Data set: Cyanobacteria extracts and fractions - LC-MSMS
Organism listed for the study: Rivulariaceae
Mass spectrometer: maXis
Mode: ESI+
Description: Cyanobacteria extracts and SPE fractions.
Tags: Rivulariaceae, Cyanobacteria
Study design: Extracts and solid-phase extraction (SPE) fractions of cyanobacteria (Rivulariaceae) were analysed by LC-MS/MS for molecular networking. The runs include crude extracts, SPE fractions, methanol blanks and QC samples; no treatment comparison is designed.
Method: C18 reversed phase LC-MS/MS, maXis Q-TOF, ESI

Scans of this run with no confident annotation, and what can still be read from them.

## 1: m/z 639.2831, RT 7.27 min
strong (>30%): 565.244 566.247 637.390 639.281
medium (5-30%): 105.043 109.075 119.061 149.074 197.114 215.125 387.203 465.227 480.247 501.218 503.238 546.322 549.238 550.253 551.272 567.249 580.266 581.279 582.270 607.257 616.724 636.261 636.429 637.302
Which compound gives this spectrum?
Best ion formula, uncertain: C33H44NaO11+.

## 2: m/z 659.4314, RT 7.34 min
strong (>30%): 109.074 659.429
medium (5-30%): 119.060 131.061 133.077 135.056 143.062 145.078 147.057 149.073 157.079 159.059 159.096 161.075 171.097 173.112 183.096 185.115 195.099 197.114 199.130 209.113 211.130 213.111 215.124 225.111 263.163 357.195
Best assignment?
Composition C42H59O6+; not identified further. This ion alone may not settle the call. Some main peaks are unassigned, so the spectrum may be mixed.

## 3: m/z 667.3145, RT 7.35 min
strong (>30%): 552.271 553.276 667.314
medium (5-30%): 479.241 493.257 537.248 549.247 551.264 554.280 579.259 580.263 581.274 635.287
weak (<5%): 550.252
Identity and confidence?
Ion C38H43N4O7+, likely [M+H]+ of C38H42N4O7; structure open. Confidence 0.81.
Annotated peaks: 537.248: C32H33N4O4+; 549.247: C33H33N4O4+; 551.264: C33H35N4O4+; 579.259: C34H35N4O5+; 581.274: C34H37N4O5+; 635.287: C37H39N4O6+; 667.314: C38H43N4O7+ (precursor)

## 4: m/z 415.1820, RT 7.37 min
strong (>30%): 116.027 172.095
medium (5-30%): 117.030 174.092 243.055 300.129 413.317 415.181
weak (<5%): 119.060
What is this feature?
Formula candidates: C21H27N4O3S+ (86% of fragment height).

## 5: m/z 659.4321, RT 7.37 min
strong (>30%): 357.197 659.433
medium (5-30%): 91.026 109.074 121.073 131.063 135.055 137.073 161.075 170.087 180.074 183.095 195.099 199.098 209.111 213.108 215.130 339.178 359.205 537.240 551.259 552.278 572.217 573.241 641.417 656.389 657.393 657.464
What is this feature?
Best ion formula, uncertain: C42H59O6+. This ion alone may not settle the call. Some main peaks are unassigned, so the spectrum may be mixed.

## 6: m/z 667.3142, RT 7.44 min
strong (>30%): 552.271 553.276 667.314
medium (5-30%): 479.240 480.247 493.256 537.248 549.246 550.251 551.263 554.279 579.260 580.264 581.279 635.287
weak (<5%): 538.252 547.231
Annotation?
Ion C38H43N4O7+, likely [M+H]+ of C38H42N4O7; structure open. Confidence 0.81.
Annotated peaks: 480.247: C27H34N3O5+; 537.248: C32H33N4O4+; 547.231: C33H31N4O4+; 551.263: C33H35N4O4+; 579.260: C34H35N4O5+; 581.279: C34H37N4O5+; 635.287: C37H39N4O6+; 667.314: C38H43N4O7+ (precursor)

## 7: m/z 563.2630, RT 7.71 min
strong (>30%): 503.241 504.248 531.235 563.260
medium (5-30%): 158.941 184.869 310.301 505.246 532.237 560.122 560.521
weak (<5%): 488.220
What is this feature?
Best ion formula, uncertain: C31H40NaO8+. Confidence 0.58.
Annotated peaks: 503.241: C29H36NaO6+; 531.235: C30H36NaO7+; 563.260: C31H40NaO8+ (precursor)

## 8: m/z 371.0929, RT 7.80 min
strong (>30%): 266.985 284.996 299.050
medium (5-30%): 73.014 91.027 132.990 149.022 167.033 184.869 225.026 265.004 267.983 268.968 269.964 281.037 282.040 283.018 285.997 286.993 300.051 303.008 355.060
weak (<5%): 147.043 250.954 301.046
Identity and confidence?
Probably not a sample metabolite as such: iron adduct ion, FeC14H23N2O6+. This scan alone may not settle the call. Confidence 0.73.
